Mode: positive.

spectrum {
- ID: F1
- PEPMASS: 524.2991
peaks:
#1 m=67.056 i=4
#2 m=68.050 i=3
#3 m=81.070 i=6 <C6H9+>
#4 m=83.087 i=3
#5 m=85.066 i=3
#6 m=88.040 i=25 <C3H6NO2+>
#7 m=95.087 i=4
#8 m=98.985 i=11 <H4O4P+>
#9 m=104.108 i=10 <C5H14NO+>
#10 m=106.051 i=15 <C3H8NO3+>
#11 m=106.065 i=3
#12 m=109.104 i=3
#13 m=113.061 i=13 <C6H9O2+>
#14 m=114.056 i=9 <C5H8NO2+>
#15 m=121.103 i=3
#16 m=131.084 i=6
#17 m=135.003 i=4
#18 m=135.118 i=4 <C10H15+>
#19 m=155.011 i=18 <C3H8O5P+>
#20 m=168.006 i=2
#21 m=173.022 i=9 <C3H10O6P+>
#22 m=173.038 i=3
#23 m=177.165 i=2
#24 m=184.074 i=39 <C5H15NO4P+>
#25 m=247.243 i=7 <C18H31+>
#26 m=265.256 i=9
#27 m=266.253 i=2
#28 m=314.667 i=3
#29 m=339.291 i=100 <C21H39O3+ (C3H8NO6P lost)>
#30 m=339.336 i=3
#31 m=340.295 i=23
#32 m=341.293 i=3
#33 m=352.285 i=14 <C21H38NO3+ (C3H9O6P lost)>
#34 m=353.290 i=7
#35 m=419.253 i=3
#36 m=471.272 i=2
}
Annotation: Tentatively the lipid LPS 18:1 (C24H46NO9P, [M+H]+). It comes off at 530 s.

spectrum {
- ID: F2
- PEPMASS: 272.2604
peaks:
#1 m=62.061 i=48 <C2H8NO+>
#2 m=69.070 i=13 <C5H9+>
#3 m=70.066 i=26 <C4H8N+>
#4 m=71.087 i=37 <C5H11+>
#5 m=73.029 i=11 <C3H5O2+ (C13H29N lost)>
#6 m=79.055 i=17 <C6H7+ (C10H27NO2 lost)>
#7 m=81.069 i=61
#8 m=83.085 i=16 <C6H11+ (C10H23NO2 lost)>
#9 m=84.962 i=11
#10 m=85.101 i=32 <C6H13+ (C10H21NO2 lost)>
#11 m=86.062 i=13
#12 m=88.078 i=21
#13 m=91.057 i=12
#14 m=95.087 i=100 <C7H11+ (C9H23NO2 lost)>
#15 m=96.935 i=11
#16 m=97.101 i=13 <C7H13+ (C9H21NO2 lost)>
#17 m=97.992 i=12
#18 m=98.099 i=20
#19 m=98.986 i=12
#20 m=106.087 i=37 <C4H12NO2+ (C12H22 lost)>
#21 m=108.056 i=11
#22 m=119.086 i=10 <C9H11+ (C7H23NO2 lost)>
#23 m=129.962 i=11
#24 m=130.998 i=11
#25 m=135.003 i=10
#26 m=163.109 i=13
#27 m=165.041 i=15
#28 m=178.890 i=12
#29 m=185.903 i=11
#30 m=188.106 i=14
#31 m=191.178 i=11
#32 m=200.875 i=13
#33 m=223.026 i=12
#34 m=254.248 i=26 <C16H32NO+ (H2O lost)>
#35 m=255.234 i=18 <C16H31O2+ (NH3 lost)>
#36 m=256.263 i=25
}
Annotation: Ion formula probably C16H34NO2+. It comes off at 532 s.
Ranked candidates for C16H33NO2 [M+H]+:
Myristoyl Ethanolamide, CCCCCCCCCCCCCC(=O)NCCO 10%
something else 90%

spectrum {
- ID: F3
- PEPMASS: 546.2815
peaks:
#1 m=67.057 i=6
#2 m=80.954 i=7
#3 m=84.959 i=6
#4 m=104.109 i=29
#5 m=110.023 i=7 <C5H4NO2+>
#6 m=113.062 i=8
#7 m=120.967 i=13
#8 m=155.140 i=7
#9 m=160.926 i=7
#10 m=184.074 i=28
#11 m=189.989 i=16 <C3H6NNaO5P+>
#12 m=205.034 i=6
#13 m=207.999 i=52 <C3H8NNaO6P+>
#14 m=208.107 i=6
#15 m=251.187 i=6 <C12H27O5+>
#16 m=275.129 i=7 <C16H19O4+>
#17 m=282.037 i=11
#18 m=288.020 i=6
#19 m=289.172 i=7
#20 m=307.375 i=6
#21 m=313.876 i=6
#22 m=316.875 i=6
#23 m=316.983 i=6
#24 m=318.241 i=13 <C18H33NNaO2+>
#25 m=319.245 i=7
#26 m=339.289 i=57
#27 m=340.029 i=8
#28 m=340.292 i=17
#29 m=365.302 i=6 <C21H42NaO3+ (C3H4NO6P lost)>
#30 m=370.327 i=7
#31 m=377.081 i=6
#32 m=379.283 i=13
#33 m=398.197 i=7
#34 m=441.242 i=14
#35 m=459.248 i=100 <C21H41NaO7P+ (C3H5NO2 lost)>
#36 m=460.248 i=40
}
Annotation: Likely the lipid LPS 18:1 (C24H46NO9P, [M+Na]+). It comes off at 534 s.

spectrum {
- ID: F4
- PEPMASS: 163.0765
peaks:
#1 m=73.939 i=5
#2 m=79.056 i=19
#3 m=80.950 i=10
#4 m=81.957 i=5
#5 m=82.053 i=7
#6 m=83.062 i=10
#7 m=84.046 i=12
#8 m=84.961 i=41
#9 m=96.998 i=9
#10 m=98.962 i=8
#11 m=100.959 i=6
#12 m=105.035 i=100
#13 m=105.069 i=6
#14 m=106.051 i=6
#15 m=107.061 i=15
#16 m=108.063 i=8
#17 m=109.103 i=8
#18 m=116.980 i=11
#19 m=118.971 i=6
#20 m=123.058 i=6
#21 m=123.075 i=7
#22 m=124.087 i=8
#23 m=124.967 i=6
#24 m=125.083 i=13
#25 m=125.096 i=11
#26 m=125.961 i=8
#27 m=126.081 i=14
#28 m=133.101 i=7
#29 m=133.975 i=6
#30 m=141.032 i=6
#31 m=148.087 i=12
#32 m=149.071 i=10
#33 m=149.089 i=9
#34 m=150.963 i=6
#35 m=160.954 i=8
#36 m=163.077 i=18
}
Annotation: Low-mass fragments fit 79.056 C6H7+. It comes off at 535 s.

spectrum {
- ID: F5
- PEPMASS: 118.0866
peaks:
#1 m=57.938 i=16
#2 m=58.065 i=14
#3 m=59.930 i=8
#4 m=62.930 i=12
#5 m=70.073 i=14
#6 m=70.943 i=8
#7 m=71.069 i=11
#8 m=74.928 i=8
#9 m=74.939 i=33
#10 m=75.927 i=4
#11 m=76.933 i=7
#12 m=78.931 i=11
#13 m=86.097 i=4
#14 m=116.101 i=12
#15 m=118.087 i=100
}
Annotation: Ion formula probably C5H12NO2+. It comes off at 536 s.

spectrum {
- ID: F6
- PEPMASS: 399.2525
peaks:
#1 m=64.977 i=15
#2 m=71.089 i=7
#3 m=80.949 i=7
#4 m=80.974 i=15 <H2O3P+>
#5 m=83.087 i=15 <C6H11+>
#6 m=86.000 i=9
#7 m=86.097 i=8
#8 m=90.978 i=7
#9 m=98.985 i=65 <H4O4P+>
#10 m=101.097 i=100 <C6H13O+>
#11 m=107.088 i=9
#12 m=113.071 i=8
#13 m=125.002 i=23
#14 m=129.990 i=12
#15 m=135.004 i=17
#16 m=135.118 i=7 <C10H15+>
#17 m=143.009 i=30
#18 m=149.064 i=8
#19 m=188.960 i=8
#20 m=199.076 i=16
#21 m=203.072 i=7
#22 m=203.138 i=8
#23 m=231.105 i=7
#24 m=264.265 i=9
#25 m=273.336 i=7
#26 m=283.263 i=14
#27 m=306.963 i=8
#28 m=310.263 i=8
#29 m=311.296 i=8
#30 m=312.134 i=10
#31 m=318.244 i=7
#32 m=318.805 i=8
#33 m=320.223 i=9
#34 m=339.222 i=7
#35 m=353.123 i=7
#36 m=354.864 i=7
}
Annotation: Tentatively Tri(butoxyethyl)phosphate, CCCCOCCOP(=O)(OCCOCCCC)OCCOCCCC (C18H39O7P, [M+H]+). Likely class: Organic phosphoric acids and derivatives. It comes off at 537 s.
Ranked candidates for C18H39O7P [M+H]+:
Tri(butoxyethyl)phosphate, CCCCOCCOP(=O)(OCCOCCCC)OCCOCCCC 58%
something else 42%

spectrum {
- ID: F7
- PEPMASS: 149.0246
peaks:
#1 m=57.936 i=11
#2 m=64.928 i=36
#3 m=65.039 i=100 <C5H5+ (C3O3 lost)>
#4 m=66.034 i=8
#5 m=66.045 i=7
#6 m=68.033 i=6
#7 m=68.055 i=9
#8 m=71.951 i=9
#9 m=77.039 i=15 <C6H5+ (C2O3 lost)>
#10 m=79.055 i=8
#11 m=80.053 i=15
#12 m=81.069 i=6
#13 m=83.063 i=8
#14 m=84.025 i=9
#15 m=91.058 i=13
#16 m=93.055 i=7
#17 m=95.060 i=6
#18 m=96.998 i=5
#19 m=105.046 i=8
#20 m=105.946 i=6
#21 m=106.906 i=11
#22 m=107.075 i=8
#23 m=108.906 i=7
#24 m=117.058 i=8
#25 m=118.052 i=10
#26 m=118.966 i=8
#27 m=120.090 i=8
#28 m=121.025 i=9
#29 m=121.040 i=23
#30 m=121.090 i=9
#31 m=130.049 i=8
#32 m=132.054 i=10
#33 m=133.961 i=6
#34 m=137.985 i=5
#35 m=145.078 i=8
#36 m=145.944 i=6
}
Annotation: Ion formula probably C8H5O3+. This scan alone may not settle the call. It comes off at 549 s.

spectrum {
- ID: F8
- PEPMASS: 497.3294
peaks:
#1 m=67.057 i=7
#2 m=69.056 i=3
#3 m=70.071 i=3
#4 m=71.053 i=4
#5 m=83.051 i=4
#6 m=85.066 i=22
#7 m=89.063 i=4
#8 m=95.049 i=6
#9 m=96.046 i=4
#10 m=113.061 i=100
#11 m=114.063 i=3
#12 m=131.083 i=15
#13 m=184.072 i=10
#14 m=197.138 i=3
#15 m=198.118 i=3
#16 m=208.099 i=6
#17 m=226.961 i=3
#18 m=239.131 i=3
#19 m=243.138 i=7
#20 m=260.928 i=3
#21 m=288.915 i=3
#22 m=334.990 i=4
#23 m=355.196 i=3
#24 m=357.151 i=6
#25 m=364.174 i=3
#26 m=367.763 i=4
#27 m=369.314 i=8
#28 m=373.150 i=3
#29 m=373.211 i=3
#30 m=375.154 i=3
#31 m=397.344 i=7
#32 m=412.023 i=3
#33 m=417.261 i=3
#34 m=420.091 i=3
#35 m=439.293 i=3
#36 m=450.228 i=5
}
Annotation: Low-mass fragments fit 113.061 C6H9O2+, 85.066 C5H9O+. It comes off at 554 s.

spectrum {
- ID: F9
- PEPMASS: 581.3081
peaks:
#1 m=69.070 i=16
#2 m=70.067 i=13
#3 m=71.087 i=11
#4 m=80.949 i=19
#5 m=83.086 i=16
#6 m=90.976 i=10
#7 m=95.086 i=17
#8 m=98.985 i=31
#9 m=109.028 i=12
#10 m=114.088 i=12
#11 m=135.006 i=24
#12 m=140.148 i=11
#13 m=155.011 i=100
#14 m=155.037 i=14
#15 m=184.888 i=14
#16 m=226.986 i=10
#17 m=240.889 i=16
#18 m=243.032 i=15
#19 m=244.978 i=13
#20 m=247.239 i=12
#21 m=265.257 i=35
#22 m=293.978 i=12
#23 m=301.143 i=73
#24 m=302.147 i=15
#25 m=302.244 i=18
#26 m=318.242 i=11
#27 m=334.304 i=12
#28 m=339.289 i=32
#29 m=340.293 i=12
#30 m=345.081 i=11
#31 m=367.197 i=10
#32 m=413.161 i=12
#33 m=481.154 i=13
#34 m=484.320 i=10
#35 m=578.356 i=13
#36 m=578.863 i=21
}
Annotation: Low-mass fragments fit 95.086 C7H11+, 83.086 C6H11+, 71.087 C5H11+, 69.070 C5H9+. It comes off at 557 s.

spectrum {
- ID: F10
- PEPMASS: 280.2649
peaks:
#1 m=67.055 i=57 <C5H7+>
#2 m=68.059 i=12
#3 m=69.071 i=100 <C5H9+>
#4 m=71.087 i=17 <C5H11+>
#5 m=72.081 i=12 <C4H10N+>
#6 m=79.056 i=40 <C6H7+>
#7 m=80.949 i=8
#8 m=81.071 i=92 <C6H9+ (C12H25NO lost)>
#9 m=83.051 i=14
#10 m=83.087 i=52 <C6H11+ (C12H23NO lost)>
#11 m=84.081 i=10 <C5H10N+ (C13H24O lost)>
#12 m=86.060 i=18 <C4H8NO+ (C14H26 lost)>
#13 m=86.098 i=17 <C5H12N+ (C13H22O lost)>
#14 m=91.056 i=38
#15 m=93.071 i=51 <C7H9+ (C11H25NO lost)>
#16 m=95.086 i=60 <C7H11+ (C11H23NO lost)>
#17 m=97.065 i=26 <C6H9O+ (C12H25N lost)>
#18 m=97.102 i=66 <C7H13+ (C11H21NO lost)>
#19 m=100.077 i=25 <C5H10NO+ (C13H24 lost)>
#20 m=105.070 i=10 <C8H9+ (C10H25NO lost)>
#21 m=107.086 i=37 <C8H11+ (C10H23NO lost)>
#22 m=109.102 i=41 <C8H13+ (C10H21NO lost)>
#23 m=111.082 i=10 <C7H11O+ (C11H23N lost)>
#24 m=112.113 i=7 <C7H14N+ (C11H20O lost)>
#25 m=114.093 i=7 <C6H12NO+ (C12H22 lost)>
#26 m=119.090 i=9
#27 m=121.102 i=9 <C9H13+ (C9H21NO lost)>
#28 m=123.118 i=18 <C9H15+ (C9H19NO lost)>
#29 m=125.097 i=10 <C8H13O+ (C10H21N lost)>
#30 m=128.145 i=8 <C8H18N+ (C10H16O lost)>
#31 m=131.086 i=8 <C10H11+ (C8H23NO lost)>
#32 m=135.005 i=7
#33 m=135.118 i=9 <C10H15+ (C8H19NO lost)>
#34 m=149.024 i=74
#35 m=150.027 i=17
#36 m=240.272 i=7
}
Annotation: Tentatively the lipid FA 18:2 amide (C18H33NO, [M+H]+). This scan alone may not settle the call. It comes off at 558 s.

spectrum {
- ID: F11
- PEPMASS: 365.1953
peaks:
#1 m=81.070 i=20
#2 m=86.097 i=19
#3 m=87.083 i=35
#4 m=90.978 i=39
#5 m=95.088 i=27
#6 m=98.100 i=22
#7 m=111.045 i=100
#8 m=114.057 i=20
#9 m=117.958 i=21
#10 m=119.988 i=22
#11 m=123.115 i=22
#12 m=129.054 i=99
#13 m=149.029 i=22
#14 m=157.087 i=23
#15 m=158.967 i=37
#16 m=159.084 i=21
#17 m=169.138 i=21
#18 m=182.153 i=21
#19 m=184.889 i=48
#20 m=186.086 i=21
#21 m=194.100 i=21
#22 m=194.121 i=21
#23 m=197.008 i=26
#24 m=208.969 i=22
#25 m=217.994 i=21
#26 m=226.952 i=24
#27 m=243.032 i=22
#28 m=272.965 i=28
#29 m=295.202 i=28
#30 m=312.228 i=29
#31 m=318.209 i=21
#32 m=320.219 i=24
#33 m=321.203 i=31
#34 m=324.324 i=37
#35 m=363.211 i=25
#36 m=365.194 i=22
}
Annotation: Low-mass fragments fit 86.097 C5H12N+, 81.070 C6H9+. It comes off at 559 s.

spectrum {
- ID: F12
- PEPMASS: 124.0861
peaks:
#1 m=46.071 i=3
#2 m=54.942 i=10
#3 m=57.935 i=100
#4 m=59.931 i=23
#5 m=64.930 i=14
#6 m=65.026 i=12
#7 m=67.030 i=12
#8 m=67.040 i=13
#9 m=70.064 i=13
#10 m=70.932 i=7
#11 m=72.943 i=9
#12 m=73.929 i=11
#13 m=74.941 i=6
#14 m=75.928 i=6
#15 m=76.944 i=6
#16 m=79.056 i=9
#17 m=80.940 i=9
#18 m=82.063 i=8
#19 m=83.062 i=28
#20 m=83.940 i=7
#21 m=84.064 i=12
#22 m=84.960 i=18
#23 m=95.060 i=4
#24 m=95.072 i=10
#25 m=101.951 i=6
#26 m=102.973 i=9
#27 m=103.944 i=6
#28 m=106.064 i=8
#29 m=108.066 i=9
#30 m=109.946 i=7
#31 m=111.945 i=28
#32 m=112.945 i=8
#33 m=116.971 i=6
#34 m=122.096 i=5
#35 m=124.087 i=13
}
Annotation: Ion formula probably C6H10N3+. This spectrum alone may not be enough to confirm it. Some main peaks are unassigned, so the spectrum may be mixed. It comes off at 564 s.

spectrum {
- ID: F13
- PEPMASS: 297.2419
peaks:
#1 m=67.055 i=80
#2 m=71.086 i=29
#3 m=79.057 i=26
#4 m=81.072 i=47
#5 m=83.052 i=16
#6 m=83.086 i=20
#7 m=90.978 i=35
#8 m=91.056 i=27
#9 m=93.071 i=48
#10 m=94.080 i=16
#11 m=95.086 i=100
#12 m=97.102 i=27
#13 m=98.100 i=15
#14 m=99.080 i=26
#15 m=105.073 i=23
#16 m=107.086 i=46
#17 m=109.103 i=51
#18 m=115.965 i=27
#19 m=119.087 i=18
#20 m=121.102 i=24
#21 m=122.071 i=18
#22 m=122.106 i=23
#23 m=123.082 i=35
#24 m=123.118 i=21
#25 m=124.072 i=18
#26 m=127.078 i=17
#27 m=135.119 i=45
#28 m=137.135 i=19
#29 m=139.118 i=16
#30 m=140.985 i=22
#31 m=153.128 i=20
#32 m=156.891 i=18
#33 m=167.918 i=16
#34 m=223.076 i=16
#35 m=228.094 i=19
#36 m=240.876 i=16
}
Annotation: Ion formula C18H33O3+; adduct and structure open. Some main peaks are unassigned, so the spectrum may be mixed. It comes off at 566 s.

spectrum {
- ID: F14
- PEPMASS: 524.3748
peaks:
#1 m=82.945 i=6
#2 m=86.098 i=12 <C5H12N+>
#3 m=101.061 i=7 <C5H9O2+>
#4 m=104.109 i=52
#5 m=113.063 i=8
#6 m=117.093 i=8 <C6H13O2+>
#7 m=125.003 i=15
#8 m=125.096 i=8 <C8H13O+>
#9 m=129.988 i=8
#10 m=135.005 i=8
#11 m=158.966 i=9
#12 m=162.952 i=8
#13 m=166.942 i=6
#14 m=182.896 i=12
#15 m=184.075 i=100 <C5H15NO4P+>
#16 m=185.079 i=11
#17 m=194.114 i=9
#18 m=195.115 i=7 <C8H20O3P+>
#19 m=211.206 i=7 <C14H27O+>
#20 m=219.125 i=8
#21 m=233.128 i=6
#22 m=252.897 i=7
#23 m=294.178 i=6
#24 m=297.241 i=9
#25 m=317.784 i=6
#26 m=318.852 i=8
#27 m=339.294 i=8
#28 m=341.307 i=13 <C21H41O3+ (C5H14NO4P lost)>
#29 m=357.148 i=11
#30 m=374.307 i=9 <C24H40NO2+ (C2H15O5P lost)>
#31 m=396.167 i=7
#32 m=433.178 i=7
#33 m=444.360 i=7 <C25H51NO3P+ (CH4O4 lost)>
#34 m=450.189 i=7
#35 m=507.368 i=7
#36 m=524.370 i=13 <C26H55NO7P+ (precursor)>
}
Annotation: Ion formula probably C26H55NO7P+. Likely class: Glycerophospholipids. It comes off at 566 s.

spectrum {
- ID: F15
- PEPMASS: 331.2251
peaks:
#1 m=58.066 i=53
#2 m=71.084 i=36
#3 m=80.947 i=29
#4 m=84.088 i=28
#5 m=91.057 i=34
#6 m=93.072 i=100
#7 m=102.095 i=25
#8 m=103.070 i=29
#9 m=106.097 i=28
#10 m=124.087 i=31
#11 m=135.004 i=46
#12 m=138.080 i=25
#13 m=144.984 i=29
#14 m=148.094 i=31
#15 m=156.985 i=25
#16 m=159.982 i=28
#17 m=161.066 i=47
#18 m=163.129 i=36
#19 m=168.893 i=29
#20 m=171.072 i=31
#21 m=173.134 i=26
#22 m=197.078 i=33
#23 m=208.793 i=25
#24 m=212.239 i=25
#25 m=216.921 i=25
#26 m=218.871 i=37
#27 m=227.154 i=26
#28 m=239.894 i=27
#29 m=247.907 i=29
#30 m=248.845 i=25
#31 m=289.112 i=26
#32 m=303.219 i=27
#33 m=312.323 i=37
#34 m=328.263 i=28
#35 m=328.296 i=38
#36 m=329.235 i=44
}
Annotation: Low-mass fragments fit 106.097 C3H12N3O+, 58.066 C3H8N+. It comes off at 568 s.

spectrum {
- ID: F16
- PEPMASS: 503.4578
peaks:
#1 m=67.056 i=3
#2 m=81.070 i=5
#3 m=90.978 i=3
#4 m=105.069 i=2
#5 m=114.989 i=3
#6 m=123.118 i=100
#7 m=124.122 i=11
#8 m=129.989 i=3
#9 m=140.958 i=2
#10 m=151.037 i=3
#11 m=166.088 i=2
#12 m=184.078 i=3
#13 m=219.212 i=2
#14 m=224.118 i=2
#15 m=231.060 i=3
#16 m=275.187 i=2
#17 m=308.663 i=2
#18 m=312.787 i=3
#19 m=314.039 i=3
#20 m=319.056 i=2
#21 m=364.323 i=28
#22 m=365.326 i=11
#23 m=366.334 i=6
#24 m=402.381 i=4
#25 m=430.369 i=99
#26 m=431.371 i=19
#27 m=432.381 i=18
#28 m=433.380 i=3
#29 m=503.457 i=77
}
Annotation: Low-mass fragments fit 123.118 C9H15+, 81.070 C6H9+. Ranked ion formulas (unconfirmed): C32H59N2O2+ 0.38. It comes off at 571 s.

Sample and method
Species: Fusarium domesticum
Instrument: impact
Preparation in this study: Fungi grown alone on cheese curd agar; UPLC C18 gradient 10-100% acetonitrile over 12 min, held at 100% for 2 min; MS2 on qTOF (Bruker impact).
Strain: 554A
Medium: cheese curd agar
Treatment: monoculture (no partner)
Data set: Fungi IKproject pooledbiologicalreplicates MS2
Repository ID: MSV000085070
